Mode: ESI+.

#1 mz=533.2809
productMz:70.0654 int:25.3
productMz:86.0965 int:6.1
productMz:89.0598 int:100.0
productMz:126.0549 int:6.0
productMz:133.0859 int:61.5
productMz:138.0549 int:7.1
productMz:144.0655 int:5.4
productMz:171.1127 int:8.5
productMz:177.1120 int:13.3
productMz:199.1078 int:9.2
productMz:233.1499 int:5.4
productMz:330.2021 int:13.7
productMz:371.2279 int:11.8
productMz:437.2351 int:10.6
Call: Neutral losses: C6H10O5 to 371.2279, C8H13NO5 to 330.2021. By mass alone: 144.0655 C6H10NO3+, 138.0549 C7H8NO2+, 126.0549 C6H8NO2+, 89.0598 C4H9O2+, 86.0965 C5H12N+, 70.0654 C4H8N+. Possible markers: 89.0598 (polyethylene glycol unit), 70.0654 (proline immonium). Ranked ion formulas (unconfirmed): C23H41N4O10+, score 0.11. Retention 136 s.

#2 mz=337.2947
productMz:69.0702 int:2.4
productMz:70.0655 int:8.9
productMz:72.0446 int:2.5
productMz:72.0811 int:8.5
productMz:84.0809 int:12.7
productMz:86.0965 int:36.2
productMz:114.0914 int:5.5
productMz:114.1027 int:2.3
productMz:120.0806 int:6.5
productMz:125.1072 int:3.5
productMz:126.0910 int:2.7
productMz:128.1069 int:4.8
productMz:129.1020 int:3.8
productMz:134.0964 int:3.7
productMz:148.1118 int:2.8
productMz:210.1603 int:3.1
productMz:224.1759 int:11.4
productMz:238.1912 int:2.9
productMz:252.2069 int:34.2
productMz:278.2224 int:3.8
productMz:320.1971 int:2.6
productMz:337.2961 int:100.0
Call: Neutral losses: C3H9N to 278.2224. By mass alone: 148.1118 C10H14N+, 134.0964 C9H12N+, 128.1069 C7H14NO+, 125.1072 C7H13N2+, 120.0806 C8H10N+, 114.1027 C5H12N3+, 114.0914 C6H12NO+, 86.0965 C5H12N+, 84.0809 C5H10N+, 72.0811 C4H10N+, 72.0446 C3H6NO+, 70.0655 C4H8N+, 69.0702 C5H9+. Possible markers: 120.0806 (phenylalanine immonium), 86.0965 (leucine or isoleucine immonium), 84.0809 (lysine or pipecolate immonium). Retention 136 s.

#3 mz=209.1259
productMz:69.0701 int:12.9 id:C5H9+
productMz:70.0654 int:10.5 id:C4H8N+
productMz:72.0811 int:15.4 id:C4H10N+
productMz:84.0809 int:33.3 id:C5H10N+
productMz:84.9598 int:9.0
productMz:86.0965 int:91.7 id:C5H12N+
productMz:112.0756 int:8.5 id:C6H10NO+
productMz:124.1121 int:54.2 id:C8H14N+
productMz:129.1021 int:9.2 id:C6H13N2O+
productMz:136.1120 int:6.9 id:C9H14N+
productMz:150.1278 int:8.3
productMz:162.0915 int:15.7
productMz:164.1073 int:7.1
productMz:174.9848 int:7.7
productMz:178.1228 int:7.7
productMz:184.9694 int:24.6
productMz:185.9691 int:11.5
productMz:186.9646 int:10.5
productMz:190.0863 int:9.7
productMz:192.1746 int:29.1
productMz:203.0588 int:7.2
productMz:209.1271 int:100.0 id:C9H18N2NaO2+ precursor
Call: C9H18N2NaO2+; most likely C9H18N2O2 as [M+Na]+. No structure assigned. This ion alone may not settle the call. Retention 137 s.

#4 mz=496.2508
productMz:70.0654 int:18.8
productMz:72.0810 int:9.3
productMz:84.0809 int:17.9
productMz:85.0286 int:6.1 id:C4H5O2+
productMz:86.0965 int:16.8
productMz:89.0598 int:49.3 id:C4H9O2+
productMz:109.0049 int:100.0 id:C2H6O3P+
productMz:110.0714 int:8.2
productMz:120.0808 int:55.8
productMz:121.0843 int:7.5
productMz:126.0550 int:6.7
productMz:129.1022 int:6.7
productMz:133.0859 int:22.4
productMz:148.0605 int:8.6
productMz:153.0311 int:76.1 id:C4H10O4P+
productMz:173.1286 int:25.8
productMz:197.0577 int:10.6 id:C6H14O5P+
productMz:201.1230 int:8.6
productMz:241.0832 int:9.3 id:C8H18O6P+
productMz:295.1282 int:21.6
productMz:479.2253 int:68.2 id:C18H40O12P+
productMz:496.2509 int:7.0 id:C18H43NO12P+ precursor
Call: Best ion formula, uncertain: C18H43NO12P+. Retention 137 s.

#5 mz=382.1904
productMz:70.0655 int:100.0 id:C4H8N+
productMz:72.0810 int:23.3 id:C4H10N+
productMz:84.0809 int:36.9 id:C5H10N+
productMz:86.0965 int:70.6 id:C5H12N+
productMz:88.0394 int:14.8 id:C3H6NO2+
productMz:97.0648 int:32.4 id:C6H9O+
productMz:110.0713 int:9.4 id:C5H8N3+
productMz:120.0809 int:9.6 id:C8H10N+
productMz:122.0270 int:18.4 id:C3H8NO2S+
productMz:127.0865 int:11.1 id:C6H11N2O+
productMz:128.1071 int:9.9 id:C7H14NO+
productMz:136.0757 int:17.3 id:C8H10NO+
productMz:161.1325 int:8.9 id:C12H17+
productMz:173.1287 int:58.1 id:C8H17N2O2+
productMz:189.1121 int:14.5
productMz:207.1374 int:27.0 id:C13H19O2+
productMz:223.1083 int:15.3 id:C11H15N2O3+
productMz:225.1488 int:47.9 id:C13H21O3+
productMz:275.1345 int:9.0
productMz:331.1538 int:9.4
productMz:346.1681 int:29.8 id:C17H24N5OS+
productMz:364.1803 int:16.8 id:C17H26N5O2S+
Call: Best ion formula, uncertain: C17H28N5O3S+. This ion alone may not settle the call. Retention 137 s.

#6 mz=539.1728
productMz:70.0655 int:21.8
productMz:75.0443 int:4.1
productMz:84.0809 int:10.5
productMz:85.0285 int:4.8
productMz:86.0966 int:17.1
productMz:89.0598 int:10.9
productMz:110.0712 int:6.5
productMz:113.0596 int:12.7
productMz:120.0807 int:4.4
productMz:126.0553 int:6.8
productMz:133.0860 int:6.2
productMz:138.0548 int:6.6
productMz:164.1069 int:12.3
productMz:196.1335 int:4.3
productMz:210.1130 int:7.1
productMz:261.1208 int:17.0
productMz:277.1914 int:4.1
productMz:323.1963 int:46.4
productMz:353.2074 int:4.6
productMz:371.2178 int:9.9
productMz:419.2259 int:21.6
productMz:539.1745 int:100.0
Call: By mass alone: 164.1069 C10H14NO+, 138.0548 C7H8NO2+, 126.0553 C6H8NO2+, 120.0807 C8H10N+, 113.0596 C6H9O2+, 110.0712 C5H8N3+, 89.0598 C4H9O2+, 86.0966 C5H12N+, 85.0285 C4H5O2+, 84.0809 C5H10N+, 75.0443 C3H7O2+, 70.0655 C4H8N+. Possible markers: 89.0598 (polyethylene glycol unit), 86.0966 (leucine or isoleucine immonium), 84.0809 (lysine or pipecolate immonium). Retention 137 s.

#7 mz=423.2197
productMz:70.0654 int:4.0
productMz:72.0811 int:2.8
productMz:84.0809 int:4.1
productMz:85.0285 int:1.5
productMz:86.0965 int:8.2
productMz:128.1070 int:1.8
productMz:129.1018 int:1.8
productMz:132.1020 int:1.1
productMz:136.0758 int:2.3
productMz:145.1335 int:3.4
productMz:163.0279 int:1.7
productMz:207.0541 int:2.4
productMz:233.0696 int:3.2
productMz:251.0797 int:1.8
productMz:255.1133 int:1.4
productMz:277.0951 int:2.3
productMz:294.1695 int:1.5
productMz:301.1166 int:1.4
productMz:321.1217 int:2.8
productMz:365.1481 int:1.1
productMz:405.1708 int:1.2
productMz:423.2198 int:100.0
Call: By mass alone: 145.1335 C7H17N2O+, 136.0758 C8H10NO+, 132.1020 C6H14NO2+, 128.1070 C7H14NO+, 86.0965 C5H12N+, 85.0285 C4H5O2+, 84.0809 C5H10N+, 72.0811 C4H10N+, 70.0654 C4H8N+. Possible markers: 136.0758 (tyrosine immonium), 86.0965 (leucine or isoleucine immonium), 84.0809 (lysine or pipecolate immonium). Retention 138 s.

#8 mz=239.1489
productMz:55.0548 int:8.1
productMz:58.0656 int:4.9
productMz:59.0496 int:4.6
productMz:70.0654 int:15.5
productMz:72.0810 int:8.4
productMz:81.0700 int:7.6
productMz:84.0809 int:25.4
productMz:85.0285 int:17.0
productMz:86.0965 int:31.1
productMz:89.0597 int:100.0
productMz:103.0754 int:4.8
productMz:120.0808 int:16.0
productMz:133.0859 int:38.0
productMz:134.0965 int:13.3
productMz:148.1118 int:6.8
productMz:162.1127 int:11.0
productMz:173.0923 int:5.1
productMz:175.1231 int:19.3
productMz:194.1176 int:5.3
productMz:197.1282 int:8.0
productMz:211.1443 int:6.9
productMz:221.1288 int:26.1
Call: By mass alone: 162.1127 C7H16NO3+, 134.0965 C9H12N+, 120.0808 C8H10N+, 89.0597 C4H9O2+, 86.0965 C5H12N+, 84.0809 C5H10N+, 72.0810 C4H10N+, 70.0654 C4H8N+, 55.0548 C4H7+. Possible markers: 120.0808 (phenylalanine immonium), 89.0597 (polyethylene glycol unit), 86.0965 (leucine or isoleucine immonium). Retention 138 s.

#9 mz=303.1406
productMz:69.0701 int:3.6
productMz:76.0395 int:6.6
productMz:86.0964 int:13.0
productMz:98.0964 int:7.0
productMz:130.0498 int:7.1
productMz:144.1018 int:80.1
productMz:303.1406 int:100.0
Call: By mass alone: 98.0964 C6H12N+, 86.0964 C5H12N+, 76.0395 C2H6NO2+. Possible markers: 86.0964 (leucine or isoleucine immonium). Retention 139 s.

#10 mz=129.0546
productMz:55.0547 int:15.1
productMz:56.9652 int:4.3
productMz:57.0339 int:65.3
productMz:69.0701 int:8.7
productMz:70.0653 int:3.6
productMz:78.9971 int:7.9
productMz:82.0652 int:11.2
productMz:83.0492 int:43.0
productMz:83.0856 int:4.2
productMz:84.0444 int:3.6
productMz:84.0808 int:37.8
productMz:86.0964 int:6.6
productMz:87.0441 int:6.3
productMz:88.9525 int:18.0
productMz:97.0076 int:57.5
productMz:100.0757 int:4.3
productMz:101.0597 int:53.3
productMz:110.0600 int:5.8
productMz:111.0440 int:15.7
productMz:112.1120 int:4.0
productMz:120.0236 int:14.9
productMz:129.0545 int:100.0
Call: Neutral losses: H2O to 111.0440, CO to 101.0597, CH2O2 to 83.0492, C2H2O3 to 55.0547. By mass alone: 111.0440 C6H7O2+, 101.0597 C5H9O2+, 87.0441 C4H7O2+, 84.0444 C4H6NO+, 83.0492 C5H7O+, 69.0701 C5H9+, 57.0339 C3H5O+, 55.0547 C4H7+. Retention 141 s.

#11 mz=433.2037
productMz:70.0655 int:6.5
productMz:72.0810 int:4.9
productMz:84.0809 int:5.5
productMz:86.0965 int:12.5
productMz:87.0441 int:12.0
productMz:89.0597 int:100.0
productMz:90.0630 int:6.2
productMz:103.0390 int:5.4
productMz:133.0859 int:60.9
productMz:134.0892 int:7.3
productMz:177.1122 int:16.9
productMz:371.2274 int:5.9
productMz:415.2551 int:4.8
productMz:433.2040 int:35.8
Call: By mass alone: 103.0390 C4H7O3+, 89.0597 C4H9O2+, 87.0441 C4H7O2+, 86.0965 C5H12N+, 84.0809 C5H10N+, 70.0655 C4H8N+. Possible markers: 89.0597 (polyethylene glycol unit). Retention 141 s.

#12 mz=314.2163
productMz:59.0496 int:69.3 id:C3H7O+
productMz:70.0654 int:12.2
productMz:72.0810 int:4.6
productMz:84.0808 int:6.2
productMz:86.0965 int:9.8
productMz:89.0597 int:73.9 id:C4H9O2+
productMz:103.0753 int:100.0 id:C5H11O2+
productMz:133.0859 int:44.4
productMz:147.1015 int:27.4 id:C7H15O3+
productMz:149.0597 int:4.6 id:C9H9O2+
productMz:177.1121 int:11.1
productMz:297.1902 int:35.4 id:C13H29O7+
Call: [M+NH4]+ of C13H28O7, probably hexaethylene glycol monomethyl ether, COCCOCCOCCOCCOCCOCCO. Likely class: Organooxygen compounds. Retention 142 s.
Possible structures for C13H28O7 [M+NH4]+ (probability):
- hexaethylene glycol monomethyl ether, COCCOCCOCCOCCOCCOCCO 78%
- something else 22%

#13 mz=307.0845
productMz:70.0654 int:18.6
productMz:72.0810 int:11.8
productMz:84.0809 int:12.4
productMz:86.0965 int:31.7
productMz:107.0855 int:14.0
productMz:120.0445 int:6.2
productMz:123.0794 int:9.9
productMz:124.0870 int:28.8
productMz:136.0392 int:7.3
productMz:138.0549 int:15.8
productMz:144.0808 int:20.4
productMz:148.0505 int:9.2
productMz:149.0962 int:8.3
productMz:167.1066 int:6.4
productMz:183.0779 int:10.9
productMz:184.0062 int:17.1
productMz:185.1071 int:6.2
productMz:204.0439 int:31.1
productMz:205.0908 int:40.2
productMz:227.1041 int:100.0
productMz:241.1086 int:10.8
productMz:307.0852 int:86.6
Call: Best ion formula, uncertain: C13H15N4O3S+. This scan alone may not settle the call. Retention 142 s.

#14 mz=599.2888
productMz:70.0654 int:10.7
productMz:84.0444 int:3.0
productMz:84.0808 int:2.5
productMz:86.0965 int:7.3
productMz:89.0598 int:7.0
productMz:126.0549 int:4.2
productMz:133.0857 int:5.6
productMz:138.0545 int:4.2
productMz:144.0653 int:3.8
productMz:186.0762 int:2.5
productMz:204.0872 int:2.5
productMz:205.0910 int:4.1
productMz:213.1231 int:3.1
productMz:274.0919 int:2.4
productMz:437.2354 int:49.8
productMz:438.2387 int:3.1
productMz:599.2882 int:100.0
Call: Neutral losses: C6H10O5 to 437.2354. By mass alone: 144.0653 C6H10NO3+, 126.0549 C6H8NO2+, 89.0598 C4H9O2+, 86.0965 C5H12N+, 84.0808 C5H10N+, 84.0444 C4H6NO+, 70.0654 C4H8N+. Possible markers: 70.0654 (proline immonium). Retention 143 s.

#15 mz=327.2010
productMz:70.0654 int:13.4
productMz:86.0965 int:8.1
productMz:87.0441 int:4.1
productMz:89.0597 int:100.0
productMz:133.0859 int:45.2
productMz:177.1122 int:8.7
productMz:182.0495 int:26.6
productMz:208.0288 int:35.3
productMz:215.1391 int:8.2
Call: By mass alone: 89.0597 C4H9O2+, 86.0965 C5H12N+, 70.0654 C4H8N+. Possible markers: 89.0597 (polyethylene glycol unit). Retention 144 s.

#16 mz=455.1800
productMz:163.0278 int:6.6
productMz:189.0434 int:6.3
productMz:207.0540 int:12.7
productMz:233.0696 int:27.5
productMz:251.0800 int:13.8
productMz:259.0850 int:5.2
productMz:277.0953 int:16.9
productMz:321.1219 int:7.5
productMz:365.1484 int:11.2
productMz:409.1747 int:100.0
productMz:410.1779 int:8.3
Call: Likely metal adduct ion. Retention 145 s.

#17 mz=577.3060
productMz:70.0654 int:6.2
productMz:86.0965 int:5.1
productMz:87.0442 int:5.3 id:C4H7O2+
productMz:89.0598 int:100.0 id:C4H9O2+
productMz:133.0859 int:58.7
productMz:177.1123 int:15.5 id:C8H17O4+
productMz:415.2537 int:8.1 id:C18H39O10+
productMz:481.2612 int:9.9
Call: C24H49O15+; most likely C24H48O15 as [M+H]+. No structure assigned. Retention 147 s.
Possible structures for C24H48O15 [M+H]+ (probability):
- OCCOCCOCCOCCOCCOCCOCCOCCOCCOC1OC(CO)C(O)C(O)C1O (in silico) 22%
- something else 78%

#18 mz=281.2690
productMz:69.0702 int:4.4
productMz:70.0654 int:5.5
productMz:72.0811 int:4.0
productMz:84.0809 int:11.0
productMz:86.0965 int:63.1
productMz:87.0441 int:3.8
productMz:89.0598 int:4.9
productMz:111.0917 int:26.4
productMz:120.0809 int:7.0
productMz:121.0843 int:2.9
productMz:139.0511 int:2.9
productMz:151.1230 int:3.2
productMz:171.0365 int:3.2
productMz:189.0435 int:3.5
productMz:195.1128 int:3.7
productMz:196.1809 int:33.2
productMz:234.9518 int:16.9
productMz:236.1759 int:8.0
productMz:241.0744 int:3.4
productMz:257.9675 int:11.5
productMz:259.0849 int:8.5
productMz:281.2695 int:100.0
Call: By mass alone: 151.1230 C9H15N2+, 111.0917 C6H11N2+, 86.0965 C5H12N+, 84.0809 C5H10N+, 72.0811 C4H10N+, 70.0654 C4H8N+, 69.0702 C5H9+. Possible markers: 86.0965 (leucine or isoleucine immonium), 84.0809 (lysine or pipecolate immonium). Retention 148 s.

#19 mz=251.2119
productMz:56.9652 int:0.8
productMz:60.0448 int:0.7 id:C2H6NO+
productMz:69.0702 int:1.6 id:C5H9+
productMz:70.0654 int:2.6 id:C4H8N+
productMz:72.0446 int:1.1 id:C3H6NO+
productMz:72.0810 int:2.9 id:C4H10N+
productMz:84.0809 int:6.8 id:C5H10N+
productMz:85.0285 int:1.0
productMz:86.0965 int:15.7 id:C5H12N+
productMz:87.0997 int:0.7
productMz:98.0965 int:0.9 id:C6H12N+
productMz:116.0704 int:1.0
productMz:120.0808 int:2.7 id:C8H10N+
productMz:121.0647 int:0.8 id:C8H9O+
productMz:124.1121 int:4.7 id:C8H14N+
productMz:125.1071 int:0.8 id:C7H13N2+
productMz:126.0915 int:0.8 id:C7H12NO+
productMz:128.1070 int:2.8 id:C7H14NO+
productMz:129.1022 int:2.4 id:C6H13N2O+
productMz:130.0862 int:1.0
productMz:192.1746 int:6.6 id:C13H22N+
productMz:251.2117 int:100.0 id:C15H27N2O+ precursor
Call: Best ion formula, uncertain: C15H27N2O+. Retention 148 s.

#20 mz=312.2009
productMz:59.0496 int:12.2 id:C3H7O+
productMz:87.0441 int:100.0 id:C4H7O2+
productMz:89.0597 int:88.8 id:C4H9O2+
productMz:103.0753 int:12.4 id:C5H11O2+
productMz:107.0703 int:5.8 id:C4H11O3+
productMz:131.0703 int:32.8 id:C6H11O3+
productMz:133.0859 int:52.7
productMz:175.0965 int:23.1
productMz:177.1122 int:8.7 id:C8H17O4+
productMz:207.1229 int:4.9 id:C9H19O5+
productMz:209.1385 int:7.1 id:C9H21O5+
productMz:219.1227 int:4.8 id:C10H19O5+
productMz:295.1748 int:6.0 id:C13H27O7+
productMz:312.2011 int:30.2 id:C13H30NO7+ precursor
Call: C13H30NO7+; most likely C13H26O7 as [M+NH4]+. No structure assigned. Retention 148 s.
Possible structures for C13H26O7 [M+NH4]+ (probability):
- COCCOCCOCCOCCOCCC(=O)OC 29%
- OCCOCCOCCOCCOCCOCC1CO1 4%
- COCCOCCOCCOCCOCCOCC=O 4%
- something else 63%

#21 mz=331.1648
productMz:70.0654 int:16.0 id:C4H8N+
productMz:72.0811 int:92.2 id:C4H10N+
productMz:84.0809 int:11.4 id:C5H10N+
productMz:85.0285 int:17.6 id:C4H5O2+
productMz:86.0965 int:67.9 id:C5H12N+
productMz:121.0647 int:8.0 id:C8H9O+
productMz:123.0804 int:9.3 id:C8H11O+
productMz:151.0755 int:11.3 id:C9H11O2+
productMz:171.1492 int:41.2
productMz:185.1649 int:24.5
productMz:199.1441 int:13.3 id:C10H19N2O2+
productMz:210.1600 int:8.5
productMz:213.1597 int:8.7
productMz:224.1073 int:10.4 id:C15H14NO+
productMz:239.1175 int:27.6 id:C15H15N2O+
productMz:245.1284 int:13.0 id:C14H17N2O2+
productMz:254.1174 int:100.0 id:C16H16NO2+
productMz:282.1117 int:19.8 id:C17H16NO3+
productMz:296.1277 int:12.4 id:C18H18NO3+
productMz:299.1388 int:12.5 id:C17H19N2O3+
productMz:313.1173 int:7.2
productMz:331.1686 int:18.6 id:C18H23N2O4+ precursor
Call: C18H23N2O4+; most likely C18H22N2O4 as [M+H]+. No structure assigned. This scan alone may not settle the call. Retention 149 s.

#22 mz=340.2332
productMz:60.0813 int:8.6 id:C3H10N+
productMz:70.0654 int:42.4 id:C4H8N+
productMz:72.0810 int:8.9 id:C4H10N+
productMz:82.0653 int:15.3 id:C5H8N+
productMz:84.0445 int:7.0 id:C4H6NO+
productMz:84.0809 int:36.6 id:C5H10N+
productMz:85.0285 int:100.0 id:C4H5O2+
productMz:86.0965 int:30.7 id:C5H12N+
productMz:87.0441 int:16.8 id:C4H7O2+
productMz:89.0598 int:30.0 id:C4H9O2+
productMz:105.0699 int:14.4 id:C8H9+
productMz:120.0807 int:8.8 id:C8H10N+
productMz:130.0862 int:6.1 id:C6H12NO2+
productMz:131.0702 int:6.4 id:C6H11O3+
productMz:133.0649 int:30.4 id:C9H9O+
productMz:133.0858 int:16.4
productMz:144.1018 int:5.6 id:C7H14NO2+
productMz:151.0754 int:6.5 id:C9H11O2+
productMz:161.0598 int:16.4 id:C10H9O2+
productMz:281.1017 int:11.1
productMz:295.2017 int:6.5
productMz:340.2346 int:25.1 id:C15H34NO7+ precursor
Call: Best ion formula, uncertain: C15H34NO7+. This ion alone may not settle the call. Retention 149 s.

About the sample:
Source: Homo sapiens
Instrument: Q Exactive
Study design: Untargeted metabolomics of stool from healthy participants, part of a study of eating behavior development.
This injection: method: C18 RP-UHPLC, Q Exactive, positive mode; clinical group: healthy; extract: ethanol-water (9:1); material: stool
Dataset: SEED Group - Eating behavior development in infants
Keywords: Metabolomics
